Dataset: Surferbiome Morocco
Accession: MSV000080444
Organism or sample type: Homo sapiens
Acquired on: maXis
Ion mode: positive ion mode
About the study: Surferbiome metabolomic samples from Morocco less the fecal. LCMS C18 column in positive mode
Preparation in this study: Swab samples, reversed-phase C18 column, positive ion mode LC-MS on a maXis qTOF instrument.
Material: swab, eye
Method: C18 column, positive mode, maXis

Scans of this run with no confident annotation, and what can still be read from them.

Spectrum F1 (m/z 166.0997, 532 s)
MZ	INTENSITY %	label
91.0657	18
105.0318	18
107.0768	15
119.9024	11
119.9590	15
120.0834	18
124.0879	48	C6H10N3+ (C2H2O lost)
125.0873	18
125.8737	7
148.0897	20	C8H10N3+ (H2O lost)
149.0953	14
166.1006	100	C8H12N3O+ precursor
Annotation: Likely formula C8H11N3O ([M+H]+, ion C8H12N3O+). This scan alone may not settle the call.

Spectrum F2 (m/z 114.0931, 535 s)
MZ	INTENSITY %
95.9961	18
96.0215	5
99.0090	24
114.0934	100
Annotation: Composition C6H12NO+; not identified further. This scan alone may not settle the call.

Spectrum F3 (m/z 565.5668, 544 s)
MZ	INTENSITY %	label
281.2962	15	C18H37N2+
282.2808	100	C18H36NO+
283.2835	23
299.3083	14	C18H39N2O+
309.3288	21	C20H41N2+
310.3124	81	C20H40NO+
311.3156	24
312.3181	5
327.3392	15	C20H43N2O+
565.5679	96	C36H73N2O2+ precursor
Annotation: [M+H]+ of C36H72N2O2; probably N-[2-(hexadecanoylamino)ethyl]octadecanamide, CCCCCCCCCCCCCCCCCC(=O)NCCNC(=O)CCCCCCCCCCCCCCC or a near isomer.
Chance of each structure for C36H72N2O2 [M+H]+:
N-[2-(hexadecanoylamino)ethyl]octadecanamide, CCCCCCCCCCCCCCCCCC(=O)NCCNC(=O)CCCCCCCCCCCCCCC: 72%
not listed: 28%

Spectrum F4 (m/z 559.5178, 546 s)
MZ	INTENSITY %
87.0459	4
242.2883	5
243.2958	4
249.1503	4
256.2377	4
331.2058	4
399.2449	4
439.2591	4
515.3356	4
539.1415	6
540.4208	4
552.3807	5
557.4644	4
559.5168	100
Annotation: Composition C34H68N2NaO2+; not identified further. This ion alone may not settle the call.

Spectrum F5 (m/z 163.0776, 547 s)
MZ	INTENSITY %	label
105.0360	100	C7H5O+ (C3H6O lost)
114.9547	10
116.0699	20
117.9599	19
146.0549	23
147.0897	26
163.0757	35	C10H11O2+ precursor
Annotation: Likely formula C10H10O2 ([M+H]+, ion C10H11O2+). This scan alone may not settle the call.
Chance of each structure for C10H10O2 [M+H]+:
Benzoylacetone, CC(=O)CC(=O)c1ccccc1: 20%
Allyl benzoate, C=CCOC(=O)c1ccccc1: 11%
[6-(2-methoxyethenyl)cyclohexa-2,4-dien-1-ylidene]methanone, COC=CC1C=CC=CC1=C=O: 7%
not listed: 62%

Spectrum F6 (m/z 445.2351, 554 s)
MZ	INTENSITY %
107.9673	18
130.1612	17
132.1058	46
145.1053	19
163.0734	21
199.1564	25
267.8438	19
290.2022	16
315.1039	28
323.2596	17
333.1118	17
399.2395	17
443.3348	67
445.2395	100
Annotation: Small ions: 130.1612 C8H20N+. Formula: undetermined. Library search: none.

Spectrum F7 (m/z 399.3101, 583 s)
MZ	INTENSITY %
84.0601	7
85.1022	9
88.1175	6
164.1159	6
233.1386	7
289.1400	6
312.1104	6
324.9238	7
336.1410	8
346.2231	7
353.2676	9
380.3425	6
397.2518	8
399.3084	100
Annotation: Losses from the precursor: C2H6O to 353.2676. Small ions: 85.1022 C6H13+. Formula: undetermined. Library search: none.

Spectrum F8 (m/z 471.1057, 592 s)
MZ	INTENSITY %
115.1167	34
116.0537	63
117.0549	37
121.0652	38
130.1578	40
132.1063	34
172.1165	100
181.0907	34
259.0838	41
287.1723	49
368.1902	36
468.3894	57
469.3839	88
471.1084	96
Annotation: Small ions: 117.0549 C5H9O3+. Formula: undetermined. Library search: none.
